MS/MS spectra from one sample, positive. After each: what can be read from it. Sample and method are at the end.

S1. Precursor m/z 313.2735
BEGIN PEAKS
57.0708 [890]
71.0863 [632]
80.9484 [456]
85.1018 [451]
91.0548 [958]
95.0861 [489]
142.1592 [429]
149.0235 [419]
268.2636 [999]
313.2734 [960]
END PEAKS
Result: Ion formula C19H37O3+; adduct and structure open. (p = 1.00). Eluted at 32.5 min.
Fragment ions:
313.2734 = precursor
95.0861 = C7H11+
91.0548 = C7H7+
85.1018 = C6H13+
71.0863 = C5H11+
57.0708 = C4H9+

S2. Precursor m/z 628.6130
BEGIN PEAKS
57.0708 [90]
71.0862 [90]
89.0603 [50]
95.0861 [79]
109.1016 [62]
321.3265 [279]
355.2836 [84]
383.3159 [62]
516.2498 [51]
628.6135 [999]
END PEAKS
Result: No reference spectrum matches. Formula: undetermined. By mass alone: 109.1016 C8H13+, 95.0861 C7H11+, 89.0603 C4H9O2+, 71.0862 C5H11+. Possible markers: 89.0603 (polyethylene glycol unit). Eluted at 32.5 min.

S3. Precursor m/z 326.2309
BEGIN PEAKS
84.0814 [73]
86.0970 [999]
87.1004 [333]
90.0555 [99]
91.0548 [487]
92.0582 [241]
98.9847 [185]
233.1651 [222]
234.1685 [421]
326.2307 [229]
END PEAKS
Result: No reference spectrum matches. Formula: undetermined. By mass alone: 91.0548 C7H7+, 90.0555 C3H8NO2+, 86.0970 C5H12N+, 84.0814 C5H10N+. Possible markers: 91.0548 (benzyl or tropylium), 86.0970 (leucine or isoleucine immonium). Eluted at 32.5 min.

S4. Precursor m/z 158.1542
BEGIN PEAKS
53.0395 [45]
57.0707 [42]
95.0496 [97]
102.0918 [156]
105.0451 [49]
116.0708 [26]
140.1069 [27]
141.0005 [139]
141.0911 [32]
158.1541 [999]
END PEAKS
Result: Ion formula probably C9H20NO+. Eluted at 32.5 min.

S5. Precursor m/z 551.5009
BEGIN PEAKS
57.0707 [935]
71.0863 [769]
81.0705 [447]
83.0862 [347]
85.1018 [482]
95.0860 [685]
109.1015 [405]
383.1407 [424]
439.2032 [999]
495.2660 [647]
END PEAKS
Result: Ion formula C35H67O4+; adduct and structure open. (p = 0.98). Eluted at 32.4 min.
Fragment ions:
109.1015 = C8H13+
95.0860 = C7H11+
85.1018 = C6H13+
83.0862 = C6H11+
81.0705 = C6H9+
71.0863 = C5H11+
57.0707 = C4H9+

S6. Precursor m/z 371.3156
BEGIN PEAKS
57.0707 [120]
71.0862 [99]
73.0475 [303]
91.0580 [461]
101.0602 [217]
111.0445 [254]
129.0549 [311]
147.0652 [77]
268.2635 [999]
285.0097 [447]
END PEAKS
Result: Likely formula C22H42O4 ([M+H]+, ion C22H43O4+). Eluted at 32.4 min.

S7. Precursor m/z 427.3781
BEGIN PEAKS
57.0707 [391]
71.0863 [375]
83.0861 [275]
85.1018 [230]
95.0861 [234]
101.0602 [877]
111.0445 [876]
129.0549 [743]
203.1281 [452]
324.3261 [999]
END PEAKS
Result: Likely formula C26H50O4 ([M+H]+, ion C26H51O4+). (p = 0.97). Eluted at 32.5 min.
Structure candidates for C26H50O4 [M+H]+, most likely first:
bis(8-methylnonyl) hexanedioate, CC(C)CCCCCCCOC(=O)CCCCC(=O)OCCCCCCCC(C)C: 6%
1-O-hexadecyl 6-O-(2-methylpropyl) hexanedioate, CCCCCCCCCCCCCCCCOC(=O)CCCCC(=O)OCC(C)C: 4%
other: 90%
Fragment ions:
203.1281 = C10H19O4+
129.0549 = C6H9O3+
111.0445 = C6H7O2+
101.0602 = C5H9O2+
95.0861 = C7H11+
85.1018 = C6H13+
83.0861 = C6H11+
71.0863 = C5H11+
57.0707 = C4H9+

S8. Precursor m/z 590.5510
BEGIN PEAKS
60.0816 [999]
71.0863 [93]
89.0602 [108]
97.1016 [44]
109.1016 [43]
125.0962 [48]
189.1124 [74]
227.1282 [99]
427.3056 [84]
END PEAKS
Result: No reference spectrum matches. Formula: undetermined. By mass alone: 89.0602 C4H9O2+, 71.0863 C5H11+. Eluted at 32.4 min.

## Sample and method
Organism listed for the study: Bathymodiolus antarcticus|1684310
MS platform: Q Exactive
Preparation in this study: Gill filament tissue extracts analysed by UPLC-MS/MS on a Q Exactive.
Study design: Spatial metabolomics of deep-sea mussel gill tissue hosting intracellular symbiotic bacteria. The UPLC-MS/MS assay profiles gill filament extracts from several Bathymodiolus and related mussel species, alongside blanks.
Material: gill filament
Data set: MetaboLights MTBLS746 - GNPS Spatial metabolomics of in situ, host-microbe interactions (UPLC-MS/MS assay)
Keywords: GNPS Metabolomics MetaboLights
